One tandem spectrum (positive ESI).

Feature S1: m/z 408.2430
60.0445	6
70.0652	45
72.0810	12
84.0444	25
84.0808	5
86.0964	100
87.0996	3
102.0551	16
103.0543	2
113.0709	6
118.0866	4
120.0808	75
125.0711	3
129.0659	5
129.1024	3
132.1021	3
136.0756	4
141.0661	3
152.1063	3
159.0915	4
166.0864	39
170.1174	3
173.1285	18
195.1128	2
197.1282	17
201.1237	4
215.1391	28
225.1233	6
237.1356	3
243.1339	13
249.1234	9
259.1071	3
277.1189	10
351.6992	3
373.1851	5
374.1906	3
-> Small ions: 173.1285 C8H17N2O2+, 129.0659 C5H9N2O2+, 120.0808 C8H10N+, 113.0709 C5H9N2O+, 102.0551 C4H8NO2+, 86.0964 C5H12N+, 84.0444 C4H6NO+, 72.0810 C4H10N+, 70.0652 C4H8N+, 60.0445 C2H6NO+. Often a marker: 120.0808 (phenylalanine immonium), 86.0964 (leucine or isoleucine immonium), 84.0444 (glutamate or glutamine fragment); isomers are possible. Observed at 254 s.

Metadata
Species: Homo sapiens
Mass spectrometer: Q Exactive
Clinical group: cystic fibrosis
Treatment: before Trikafta
Dataset: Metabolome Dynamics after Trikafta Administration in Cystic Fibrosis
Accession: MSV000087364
